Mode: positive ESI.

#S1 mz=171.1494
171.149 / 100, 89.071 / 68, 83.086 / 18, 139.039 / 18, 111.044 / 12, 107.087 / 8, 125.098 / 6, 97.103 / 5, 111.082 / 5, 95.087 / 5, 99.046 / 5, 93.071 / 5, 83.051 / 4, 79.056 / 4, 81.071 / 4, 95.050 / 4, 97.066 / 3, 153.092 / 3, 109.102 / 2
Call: Likely formula C9H18N2O ([M+H]+, ion C9H19N2O+). It comes off at 0.0 min.
Peaks:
- 83.086 C6H11+
- 89.071 C3H9N2O+
- 171.149 C9H19N2O+ precursor
Candidates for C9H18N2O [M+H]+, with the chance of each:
- 3-Cyclohexyl-1,1-dimethylurea, CN(C)C(=O)NC1CCCCC1, p=0.25
- 1-Cyclohexyl-3-ethylurea, CCNC(=O)NC1CCCCC1, p=0.05
- something else, p=0.70

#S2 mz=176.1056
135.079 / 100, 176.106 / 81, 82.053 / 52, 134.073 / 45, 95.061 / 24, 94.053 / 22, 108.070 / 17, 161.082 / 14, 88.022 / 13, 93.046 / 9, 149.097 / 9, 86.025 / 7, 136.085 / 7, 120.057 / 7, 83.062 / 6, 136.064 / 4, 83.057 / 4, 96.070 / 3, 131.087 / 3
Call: By mass alone: 161.082 C8H9N4+. No formula scored well. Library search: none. It comes off at 0.1 min.

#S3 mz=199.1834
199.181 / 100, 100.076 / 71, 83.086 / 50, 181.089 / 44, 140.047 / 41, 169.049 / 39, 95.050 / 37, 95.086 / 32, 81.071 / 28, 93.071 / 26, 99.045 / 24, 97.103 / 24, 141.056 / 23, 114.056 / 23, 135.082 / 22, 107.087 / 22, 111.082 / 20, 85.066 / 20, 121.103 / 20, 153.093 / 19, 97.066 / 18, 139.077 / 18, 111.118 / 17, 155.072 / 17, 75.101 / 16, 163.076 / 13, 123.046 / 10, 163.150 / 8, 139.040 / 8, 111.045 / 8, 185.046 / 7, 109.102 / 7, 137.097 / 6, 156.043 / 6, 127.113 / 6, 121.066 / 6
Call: No formula scored well. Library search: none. It comes off at 0.1 min.

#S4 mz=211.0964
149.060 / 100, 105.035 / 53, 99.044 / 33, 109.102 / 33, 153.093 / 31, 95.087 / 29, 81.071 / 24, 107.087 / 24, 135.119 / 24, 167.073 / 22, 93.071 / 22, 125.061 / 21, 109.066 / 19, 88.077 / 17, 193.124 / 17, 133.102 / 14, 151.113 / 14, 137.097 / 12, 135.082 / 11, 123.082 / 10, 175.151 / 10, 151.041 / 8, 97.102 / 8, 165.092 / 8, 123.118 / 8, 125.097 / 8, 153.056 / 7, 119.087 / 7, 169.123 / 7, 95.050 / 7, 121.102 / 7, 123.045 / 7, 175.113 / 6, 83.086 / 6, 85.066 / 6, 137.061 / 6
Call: Composition C11H15O4+; not identified further. A better scan would help confirm this. It comes off at 0.1 min.

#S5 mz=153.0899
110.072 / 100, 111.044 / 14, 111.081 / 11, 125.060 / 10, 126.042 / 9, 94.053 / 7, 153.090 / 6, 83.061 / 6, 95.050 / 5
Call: Likely formula C9H12O2 ([M+H]+, ion C9H13O2+). It comes off at 0.2 min.

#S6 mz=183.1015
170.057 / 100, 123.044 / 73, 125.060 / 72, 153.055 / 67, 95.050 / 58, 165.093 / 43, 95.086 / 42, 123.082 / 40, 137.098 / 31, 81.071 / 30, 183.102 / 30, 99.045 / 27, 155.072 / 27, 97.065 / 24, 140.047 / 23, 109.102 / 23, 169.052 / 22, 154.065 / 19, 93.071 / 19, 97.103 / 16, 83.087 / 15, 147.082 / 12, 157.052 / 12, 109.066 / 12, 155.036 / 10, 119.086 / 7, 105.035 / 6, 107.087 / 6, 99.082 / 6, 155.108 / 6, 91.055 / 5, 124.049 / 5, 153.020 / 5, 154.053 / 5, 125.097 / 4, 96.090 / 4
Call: Likely formula C10H14O3 ([M+H]+, ion C10H15O3+). It comes off at 0.2 min.
Peaks:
- 81.071 C6H9+
- 93.071 C7H9+
- 95.050 C6H7O+
- 95.086 C7H11+
- 97.065 C6H9O+
- 99.045 C5H7O2+
- 105.035 C7H5O+
- 109.102 C8H13+
- 119.086 C9H11+
- 123.044 C7H7O2+
- 125.060 C7H9O2+
- 140.047 C7H8O3+•
- 153.055 C8H9O3+
- 183.102 C10H15O3+ precursor

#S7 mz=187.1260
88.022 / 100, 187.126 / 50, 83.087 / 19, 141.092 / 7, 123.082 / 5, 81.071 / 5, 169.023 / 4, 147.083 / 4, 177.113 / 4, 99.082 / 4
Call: Tentatively 3-cyclohexyl-1,1-dimethylthiourea, CN(C)C(=S)NC1CCCCC1 (C9H18N2S, [M+H]+). It comes off at 0.3 min.
Peaks:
- 88.022 C3H6NS+
- 187.126 C9H19N2S+ precursor
Candidates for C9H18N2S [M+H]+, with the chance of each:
- 3-cyclohexyl-1,1-dimethylthiourea, CN(C)C(=S)NC1CCCCC1, p=0.64
- something else, p=0.36

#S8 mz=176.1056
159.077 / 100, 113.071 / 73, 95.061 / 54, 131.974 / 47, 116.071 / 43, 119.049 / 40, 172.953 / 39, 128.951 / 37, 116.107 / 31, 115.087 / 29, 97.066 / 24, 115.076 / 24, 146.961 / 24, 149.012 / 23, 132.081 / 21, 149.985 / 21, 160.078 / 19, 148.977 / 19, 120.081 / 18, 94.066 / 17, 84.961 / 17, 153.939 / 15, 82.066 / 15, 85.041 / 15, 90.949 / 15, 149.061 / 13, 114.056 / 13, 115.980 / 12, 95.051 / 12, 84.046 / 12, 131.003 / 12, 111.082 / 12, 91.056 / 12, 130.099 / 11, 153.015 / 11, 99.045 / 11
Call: By mass alone: 132.081 C9H10N+, 120.081 C8H10N+, 115.076 C6H11O2+, 97.066 C6H9O+. Commonly read as 120.081 (phenylalanine immonium), though other structures fit. No formula scored well. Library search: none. It comes off at 0.5 min.

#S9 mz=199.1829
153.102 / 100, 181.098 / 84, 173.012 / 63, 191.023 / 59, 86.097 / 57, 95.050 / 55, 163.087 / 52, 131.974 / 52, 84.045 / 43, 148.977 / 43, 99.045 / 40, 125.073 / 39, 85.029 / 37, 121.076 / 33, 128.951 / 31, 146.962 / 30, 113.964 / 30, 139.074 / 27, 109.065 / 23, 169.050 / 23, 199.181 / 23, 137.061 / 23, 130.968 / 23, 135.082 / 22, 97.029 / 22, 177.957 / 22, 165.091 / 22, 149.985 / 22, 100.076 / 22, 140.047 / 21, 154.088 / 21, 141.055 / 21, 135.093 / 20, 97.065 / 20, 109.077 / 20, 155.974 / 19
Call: By mass alone: 97.065 C6H9O+, 86.097 C5H12N+, 84.045 C4H6NO+. Commonly read as 86.097 (leucine or isoleucine immonium), 84.045 (glutamate or glutamine fragment), though other structures fit. No formula scored well. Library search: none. It comes off at 0.5 min.

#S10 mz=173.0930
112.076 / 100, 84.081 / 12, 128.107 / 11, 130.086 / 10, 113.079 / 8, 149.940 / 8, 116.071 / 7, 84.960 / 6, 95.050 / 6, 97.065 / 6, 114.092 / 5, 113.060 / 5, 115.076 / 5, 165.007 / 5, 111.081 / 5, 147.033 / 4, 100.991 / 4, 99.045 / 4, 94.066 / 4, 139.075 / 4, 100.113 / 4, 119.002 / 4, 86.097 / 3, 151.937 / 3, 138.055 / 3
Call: Likely formula C7H12N2O3 ([M+H]+, ion C7H13N2O3+). It comes off at 0.5 min.
Peaks:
- 84.081 C5H10N+
- 95.050 C6H7O+
- 97.065 C6H9O+
- 99.045 C5H7O2+
- 112.076 C6H10NO+
- 113.060 C6H9O2+
- 114.092 C6H12NO+
- 115.076 C6H11O2+
- 116.071 C5H10NO2+
- 130.086 C6H12NO2+

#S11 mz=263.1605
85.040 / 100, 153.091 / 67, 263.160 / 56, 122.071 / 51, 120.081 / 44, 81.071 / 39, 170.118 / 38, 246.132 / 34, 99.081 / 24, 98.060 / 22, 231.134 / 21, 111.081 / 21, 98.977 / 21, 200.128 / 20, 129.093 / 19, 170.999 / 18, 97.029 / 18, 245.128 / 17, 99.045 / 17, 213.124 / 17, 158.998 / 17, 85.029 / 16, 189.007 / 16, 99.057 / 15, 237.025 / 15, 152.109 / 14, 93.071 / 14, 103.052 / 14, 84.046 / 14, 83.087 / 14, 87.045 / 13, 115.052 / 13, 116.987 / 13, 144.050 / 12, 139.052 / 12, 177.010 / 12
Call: Neutral losses: CH4O to 231.134. By mass alone: 170.118 C9H16NO2+, 122.071 C6H8N3+, 111.081 C7H11O+, 99.081 C6H11O+, 99.045 C5H7O2+, 98.060 C5H8NO+, 97.029 C5H5O2+, 85.040 C3H5N2O+, 85.029 C4H5O2+, 81.071 C6H9+. No formula scored well. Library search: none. It comes off at 0.5 min.

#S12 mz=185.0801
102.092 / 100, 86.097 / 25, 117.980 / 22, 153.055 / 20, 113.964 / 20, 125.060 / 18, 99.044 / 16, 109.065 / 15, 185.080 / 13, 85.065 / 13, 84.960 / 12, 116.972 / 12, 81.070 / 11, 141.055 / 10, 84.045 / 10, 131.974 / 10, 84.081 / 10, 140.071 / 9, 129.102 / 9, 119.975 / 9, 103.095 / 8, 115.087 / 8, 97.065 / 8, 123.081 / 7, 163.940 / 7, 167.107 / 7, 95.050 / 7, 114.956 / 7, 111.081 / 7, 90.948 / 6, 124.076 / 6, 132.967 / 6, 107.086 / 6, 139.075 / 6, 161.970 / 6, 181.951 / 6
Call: Neutral losses: CH4O to 153.055, C2H4O2 to 125.060. By mass alone: 153.055 C8H9O3+, 141.055 C7H9O3+, 140.071 C7H10NO2+, 125.060 C7H9O2+, 124.076 C7H10NO+, 115.087 C5H11N2O+, 111.081 C7H11O+, 109.065 C7H9O+, 107.086 C8H11+, 99.044 C5H7O2+, 97.065 C6H9O+, 95.050 C6H7O+, 85.065 C5H9O+, 81.070 C6H9+. No formula scored well. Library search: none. It comes off at 0.5 min.

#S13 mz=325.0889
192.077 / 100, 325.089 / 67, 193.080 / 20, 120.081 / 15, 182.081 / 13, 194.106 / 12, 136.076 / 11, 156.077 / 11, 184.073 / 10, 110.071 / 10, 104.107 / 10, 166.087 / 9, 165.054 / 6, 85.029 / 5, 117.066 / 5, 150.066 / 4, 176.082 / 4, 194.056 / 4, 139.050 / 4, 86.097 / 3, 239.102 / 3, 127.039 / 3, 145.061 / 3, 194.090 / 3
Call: By mass alone: 156.077 C6H10N3O2+, 136.076 C8H10NO+, 120.081 C8H10N+, 110.071 C5H8N3+, 104.107 C5H14NO+. Commonly read as 120.081 (phenylalanine immonium), though other structures fit. Formula candidates: C11H13N6O6+ 0.10. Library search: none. It comes off at 0.6 min.

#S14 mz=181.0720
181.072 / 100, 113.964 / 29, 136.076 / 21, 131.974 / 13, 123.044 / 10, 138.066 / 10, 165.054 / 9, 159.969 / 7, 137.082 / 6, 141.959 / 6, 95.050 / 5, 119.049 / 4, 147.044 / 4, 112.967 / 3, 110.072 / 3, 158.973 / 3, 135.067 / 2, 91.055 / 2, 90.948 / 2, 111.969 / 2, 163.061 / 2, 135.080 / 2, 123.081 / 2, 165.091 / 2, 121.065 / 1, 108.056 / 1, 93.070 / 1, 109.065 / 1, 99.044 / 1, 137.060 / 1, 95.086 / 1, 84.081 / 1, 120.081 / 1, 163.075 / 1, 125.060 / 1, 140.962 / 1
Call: Ion formula probably C7H9N4O2+. It comes off at 0.6 min.

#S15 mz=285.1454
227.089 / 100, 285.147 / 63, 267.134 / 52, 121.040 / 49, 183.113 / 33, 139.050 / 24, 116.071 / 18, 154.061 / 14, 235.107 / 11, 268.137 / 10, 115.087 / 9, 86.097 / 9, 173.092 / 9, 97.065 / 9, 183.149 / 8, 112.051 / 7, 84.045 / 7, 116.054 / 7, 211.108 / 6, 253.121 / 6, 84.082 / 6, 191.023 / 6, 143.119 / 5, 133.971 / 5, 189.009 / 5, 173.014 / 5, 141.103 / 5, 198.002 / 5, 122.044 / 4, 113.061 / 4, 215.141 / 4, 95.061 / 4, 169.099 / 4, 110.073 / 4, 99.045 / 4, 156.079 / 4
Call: By mass alone: 173.092 C7H13N2O3+, 139.050 C6H7N2O2+, 116.071 C5H10NO2+, 115.087 C5H11N2O+, 97.065 C6H9O+, 86.097 C5H12N+, 84.082 C5H10N+, 84.045 C4H6NO+. No formula scored well. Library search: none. It comes off at 0.6 min.

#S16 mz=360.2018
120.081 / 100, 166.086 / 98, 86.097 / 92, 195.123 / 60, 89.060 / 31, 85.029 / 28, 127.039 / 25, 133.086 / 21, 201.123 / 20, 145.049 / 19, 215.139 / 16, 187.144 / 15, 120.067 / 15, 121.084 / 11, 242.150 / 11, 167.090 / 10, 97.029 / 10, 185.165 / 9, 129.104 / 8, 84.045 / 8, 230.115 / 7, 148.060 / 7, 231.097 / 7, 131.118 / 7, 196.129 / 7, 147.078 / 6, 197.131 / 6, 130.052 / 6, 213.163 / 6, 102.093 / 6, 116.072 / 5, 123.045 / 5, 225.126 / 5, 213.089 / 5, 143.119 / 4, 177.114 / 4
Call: By mass alone: 133.086 C6H13O3+, 131.118 C6H15N2O+, 127.039 C6H7O3+, 120.081 C8H10N+, 97.029 C5H5O2+, 89.060 C4H9O2+, 86.097 C5H12N+, 85.029 C4H5O2+, 84.045 C4H6NO+. Commonly read as 133.086 (polyethylene glycol unit), 120.081 (phenylalanine immonium), 89.060 (polyethylene glycol unit), though other structures fit. No formula scored well. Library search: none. It comes off at 0.6 min.

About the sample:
Species: Homo sapiens
Acquired on: Q Exactive
Preparation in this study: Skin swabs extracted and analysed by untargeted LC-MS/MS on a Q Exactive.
Material: skin swab
Title: MS Person Group 2
Keywords: Human skin, metabolomics, meta-metabolimcs
